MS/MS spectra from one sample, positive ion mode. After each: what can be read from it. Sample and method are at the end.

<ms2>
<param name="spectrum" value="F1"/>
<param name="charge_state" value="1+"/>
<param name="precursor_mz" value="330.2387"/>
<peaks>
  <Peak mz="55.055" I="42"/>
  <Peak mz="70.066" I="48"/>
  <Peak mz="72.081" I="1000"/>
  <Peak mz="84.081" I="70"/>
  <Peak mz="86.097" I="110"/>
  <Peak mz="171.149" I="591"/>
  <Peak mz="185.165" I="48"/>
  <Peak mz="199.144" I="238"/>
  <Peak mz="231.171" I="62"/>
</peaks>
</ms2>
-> Ion C16H32N3O4+, likely [M+H]+ of C16H31N3O4; structure open. (p = 0.99). RT = 2.5 min.
Chance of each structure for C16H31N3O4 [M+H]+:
- Val-Val-Leu, CC(C)CC(NC(=O)C(NC(=O)C(N)C(C)C)C(C)C)C(=O)O: 29%
- Val-Val-Ile, CCC(C)C(NC(=O)C(NC(=O)C(N)C(C)C)C(C)C)C(=O)O: 18%
- other: 53%
Peak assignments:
- m/z 231.171 C11H23N2O3+ (loss of C5H9NO)
- m/z 199.144 C10H19N2O2+
- m/z 185.165 C10H21N2O+
- m/z 171.149 C9H19N2O+
- m/z 86.097 C5H12N+
- m/z 84.081 C5H10N+
- m/z 72.081 C4H10N+
- m/z 70.066 C4H8N+
- m/z 55.055 C4H7+

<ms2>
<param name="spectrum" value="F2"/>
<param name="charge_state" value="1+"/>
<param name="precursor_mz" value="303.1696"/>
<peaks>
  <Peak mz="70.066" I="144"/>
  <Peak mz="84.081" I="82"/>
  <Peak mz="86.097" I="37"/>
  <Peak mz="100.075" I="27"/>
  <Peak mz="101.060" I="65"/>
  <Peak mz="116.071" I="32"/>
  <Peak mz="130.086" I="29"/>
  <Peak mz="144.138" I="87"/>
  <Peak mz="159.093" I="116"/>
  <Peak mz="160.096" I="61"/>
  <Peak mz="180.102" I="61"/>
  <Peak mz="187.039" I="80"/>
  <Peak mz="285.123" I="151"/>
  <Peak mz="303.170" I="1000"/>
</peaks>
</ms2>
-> Ion formula probably C17H23N2O3+. This scan alone may not settle the call. (p = 0.69). RT = 2.6 min.
Peak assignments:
- m/z 303.170 C17H23N2O3+ precursor
- m/z 187.039 C11H7O3+
- m/z 180.102 C10H14NO2+
- m/z 159.093 C10H11N2+
- m/z 144.138 C8H18NO+
- m/z 130.086 C6H12NO2+
- m/z 116.071 C5H10NO2+
- m/z 101.060 C5H9O2+
- m/z 100.075 C5H10NO+
- m/z 86.097 C5H12N+
- m/z 84.081 C5H10N+
- m/z 70.066 C4H8N+

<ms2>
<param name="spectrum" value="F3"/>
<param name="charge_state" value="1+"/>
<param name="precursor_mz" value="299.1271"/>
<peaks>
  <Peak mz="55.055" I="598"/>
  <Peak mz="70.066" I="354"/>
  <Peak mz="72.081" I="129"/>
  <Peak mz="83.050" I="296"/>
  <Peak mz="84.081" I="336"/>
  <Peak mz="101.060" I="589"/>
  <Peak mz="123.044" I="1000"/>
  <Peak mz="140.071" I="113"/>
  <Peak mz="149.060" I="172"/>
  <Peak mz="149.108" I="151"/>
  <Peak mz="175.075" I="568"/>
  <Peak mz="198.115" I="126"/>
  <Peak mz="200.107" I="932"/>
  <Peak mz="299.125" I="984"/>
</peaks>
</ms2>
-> Low-mass fragments fit 140.071 C7H10NO2+, 101.060 C5H9O2+, 84.081 C5H10N+, 83.050 C5H7O+, 72.081 C4H10N+, 70.066 C4H8N+, 55.055 C4H7+. Commonly read as 84.081 (lysine or pipecolate immonium), 70.066 (proline immonium), though other structures fit. Formula: undetermined. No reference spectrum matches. RT = 2.6 min

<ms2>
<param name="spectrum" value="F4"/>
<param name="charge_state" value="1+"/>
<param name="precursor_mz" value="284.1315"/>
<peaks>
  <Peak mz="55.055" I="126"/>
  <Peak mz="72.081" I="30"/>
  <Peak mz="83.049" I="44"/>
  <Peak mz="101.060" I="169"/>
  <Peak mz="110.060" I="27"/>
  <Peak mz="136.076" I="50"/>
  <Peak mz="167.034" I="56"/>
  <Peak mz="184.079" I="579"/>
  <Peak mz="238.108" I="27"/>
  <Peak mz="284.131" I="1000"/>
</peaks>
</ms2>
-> Tentative formulas, best first: C14H22NO3S+ (80% of fragment height). The first would be C14H21NO3S as [M+H]+. Under C14H22NO3S+: main product ions: 184.079 C9H14NOS+, 136.076 C8H10NO+, 110.060 C6H8NO+, 101.060 C5H9O2+, 83.049 C5H7O+, 72.081 C4H10N+, 55.055 C4H7+. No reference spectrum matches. RT = 2.6 min

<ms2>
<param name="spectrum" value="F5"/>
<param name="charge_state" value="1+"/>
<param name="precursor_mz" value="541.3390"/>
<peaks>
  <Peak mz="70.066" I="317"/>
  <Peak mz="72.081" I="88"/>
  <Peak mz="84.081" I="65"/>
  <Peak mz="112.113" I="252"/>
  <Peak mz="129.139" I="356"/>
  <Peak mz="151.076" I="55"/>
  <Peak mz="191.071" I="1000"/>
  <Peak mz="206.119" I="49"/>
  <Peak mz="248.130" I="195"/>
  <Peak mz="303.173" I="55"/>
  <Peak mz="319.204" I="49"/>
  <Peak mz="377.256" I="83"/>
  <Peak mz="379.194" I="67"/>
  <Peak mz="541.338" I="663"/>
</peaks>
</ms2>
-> Ion C30H45N4O5+, likely [M+H]+ of C30H44N4O5; structure open. (p = 0.87). RT = 2.6 min.
Peak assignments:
- m/z 541.338 C30H45N4O5+ precursor
- m/z 377.256 C20H33N4O3+
- m/z 319.204 C18H27N2O3+
- m/z 248.130 C14H18NO3+
- m/z 206.119 C12H16NO2+
- m/z 191.071 C11H11O3+
- m/z 151.076 C9H11O2+
- m/z 129.139 C7H17N2+
- m/z 112.113 C7H14N+
- m/z 84.081 C5H10N+
- m/z 72.081 C4H10N+
- m/z 70.066 C4H8N+

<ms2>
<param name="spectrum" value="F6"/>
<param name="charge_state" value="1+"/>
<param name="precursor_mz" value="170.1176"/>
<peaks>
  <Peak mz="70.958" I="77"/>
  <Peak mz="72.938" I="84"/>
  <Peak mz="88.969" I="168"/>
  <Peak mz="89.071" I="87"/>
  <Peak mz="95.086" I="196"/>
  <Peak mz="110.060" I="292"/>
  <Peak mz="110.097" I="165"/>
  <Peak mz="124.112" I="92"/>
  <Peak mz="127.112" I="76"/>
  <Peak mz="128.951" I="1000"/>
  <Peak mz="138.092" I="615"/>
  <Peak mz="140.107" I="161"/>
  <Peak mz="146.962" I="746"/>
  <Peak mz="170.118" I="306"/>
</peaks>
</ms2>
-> Ion C9H16NO2+, likely [M+H]+ of C9H15NO2; structure open. RT = 2.6 min

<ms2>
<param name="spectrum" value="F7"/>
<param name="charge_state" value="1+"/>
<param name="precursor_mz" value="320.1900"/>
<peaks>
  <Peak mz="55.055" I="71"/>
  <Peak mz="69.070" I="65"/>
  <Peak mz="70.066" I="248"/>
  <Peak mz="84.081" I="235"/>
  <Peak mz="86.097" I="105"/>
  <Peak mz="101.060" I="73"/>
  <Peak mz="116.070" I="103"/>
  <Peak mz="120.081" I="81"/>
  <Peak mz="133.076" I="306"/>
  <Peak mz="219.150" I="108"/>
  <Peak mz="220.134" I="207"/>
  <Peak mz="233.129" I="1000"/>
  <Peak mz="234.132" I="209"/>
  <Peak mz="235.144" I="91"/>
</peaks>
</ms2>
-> Low-mass fragments fit 133.076 C8H9N2+, 120.081 C8H10N+, 116.070 C5H10NO2+, 86.097 C5H12N+, 84.081 C5H10N+, 70.066 C4H8N+, 69.070 C5H9+, 55.055 C4H7+. Commonly read as 84.081 (lysine or pipecolate immonium), 70.066 (proline immonium), though other structures fit. Formula: undetermined. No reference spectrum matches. RT = 2.6 min

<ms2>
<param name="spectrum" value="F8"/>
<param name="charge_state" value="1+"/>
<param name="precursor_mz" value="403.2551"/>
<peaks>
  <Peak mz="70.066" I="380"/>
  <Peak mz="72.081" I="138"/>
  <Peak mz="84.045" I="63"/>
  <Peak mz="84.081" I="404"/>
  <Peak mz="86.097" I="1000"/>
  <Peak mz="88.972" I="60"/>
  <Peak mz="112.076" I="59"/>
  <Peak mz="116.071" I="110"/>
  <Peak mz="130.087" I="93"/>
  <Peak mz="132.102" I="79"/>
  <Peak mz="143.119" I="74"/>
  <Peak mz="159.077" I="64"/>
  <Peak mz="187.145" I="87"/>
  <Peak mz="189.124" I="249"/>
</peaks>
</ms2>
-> Ion C18H35N4O6+, likely [M+H]+ of C18H34N4O6; structure open. (p = 0.76). RT = 2.6 min.
Peak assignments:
- m/z 189.124 C8H17N2O3+
- m/z 187.145 C9H19N2O2+
- m/z 159.077 C6H11N2O3+
- m/z 132.102 C6H14NO2+
- m/z 130.087 C6H12NO2+
- m/z 116.071 C5H10NO2+
- m/z 112.076 C6H10NO+
- m/z 86.097 C5H12N+
- m/z 84.081 C5H10N+
- m/z 84.045 C4H6NO+
- m/z 72.081 C4H10N+
- m/z 70.066 C4H8N+

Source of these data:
Source: Rattus norvegicus
Instrument: Q Exactive
Preparation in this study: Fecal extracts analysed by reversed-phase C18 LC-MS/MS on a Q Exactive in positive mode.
Treatment: control diet
Material: feces
Study: ONR Primary - Rat - fecal
